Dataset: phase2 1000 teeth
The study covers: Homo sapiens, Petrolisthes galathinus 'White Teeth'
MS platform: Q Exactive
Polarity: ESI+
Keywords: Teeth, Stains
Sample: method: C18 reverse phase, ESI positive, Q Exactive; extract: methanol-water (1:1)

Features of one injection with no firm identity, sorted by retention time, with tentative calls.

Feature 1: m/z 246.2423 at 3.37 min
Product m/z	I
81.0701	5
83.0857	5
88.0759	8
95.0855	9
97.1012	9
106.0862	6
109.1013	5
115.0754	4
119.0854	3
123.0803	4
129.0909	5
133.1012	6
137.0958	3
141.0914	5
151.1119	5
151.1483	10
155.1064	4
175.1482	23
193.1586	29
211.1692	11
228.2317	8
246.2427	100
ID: Ion formula C14H32NO2+; adduct and structure open. A better scan would help confirm this.

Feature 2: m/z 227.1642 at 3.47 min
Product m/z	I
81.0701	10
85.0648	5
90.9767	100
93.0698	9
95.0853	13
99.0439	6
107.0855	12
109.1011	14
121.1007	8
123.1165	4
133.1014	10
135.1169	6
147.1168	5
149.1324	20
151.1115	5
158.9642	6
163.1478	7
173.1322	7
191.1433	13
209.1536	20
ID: Ion C13H23O3+, likely [M+H]+ of C13H22O3; structure open.
Fragment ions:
- m/z 81.0701 C6H9+
- m/z 85.0648 C5H9O+
- m/z 93.0698 C7H9+
- m/z 95.0853 C7H11+
- m/z 99.0439 C5H7O2+
- m/z 107.0855 C8H11+
- m/z 109.1011 C8H13+
- m/z 121.1007 C9H13+
- m/z 133.1014 C10H13+ loss of C3H10O3
- m/z 135.1169 C10H15+ loss of C3H8O3
- m/z 147.1168 C11H15+ loss of C2H8O3
- m/z 149.1324 C11H17+ loss of C2H6O3
- m/z 151.1115 C10H15O+ loss of C3H8O2
- m/z 163.1478 C12H19+ loss of CH2O2 + H2O
- m/z 173.1322 C13H17+ loss of 3 H2O
- m/z 191.1433 C13H19O+ loss of 2 H2O
- m/z 209.1536 C13H21O2+ loss of H2O

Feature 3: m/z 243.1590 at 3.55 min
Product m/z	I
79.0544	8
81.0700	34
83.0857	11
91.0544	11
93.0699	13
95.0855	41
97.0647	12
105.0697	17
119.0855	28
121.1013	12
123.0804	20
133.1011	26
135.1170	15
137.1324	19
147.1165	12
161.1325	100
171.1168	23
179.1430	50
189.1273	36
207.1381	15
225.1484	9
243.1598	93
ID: A weak lead: FA 13:2;O2, C13H22O4, [M+H]+.
Fragment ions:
- m/z 79.0544 C6H7+
- m/z 81.0700 C6H9+
- m/z 83.0857 C6H11+
- m/z 91.0544 C7H7+
- m/z 93.0699 C7H9+
- m/z 95.0855 C7H11+
- m/z 97.0647 C6H9O+
- m/z 105.0697 C8H9+
- m/z 119.0855 C9H11+
- m/z 121.1013 C9H13+
- m/z 123.0804 C8H11O+
- m/z 133.1011 C10H13+
- m/z 135.1170 C10H15+
- m/z 137.1324 C10H17+
- m/z 147.1165 C11H15+ loss of C2H8O4
- m/z 161.1325 C12H17+ loss of CH6O4
- m/z 171.1168 C13H15+ loss of H8O4
- m/z 179.1430 C12H19O+ loss of CH2O2 + H2O
- m/z 189.1273 C13H17O+ loss of 3 H2O
- m/z 207.1381 C13H19O2+ loss of 2 H2O
- m/z 225.1484 C13H21O3+ loss of H2O
- m/z 243.1598 precursor
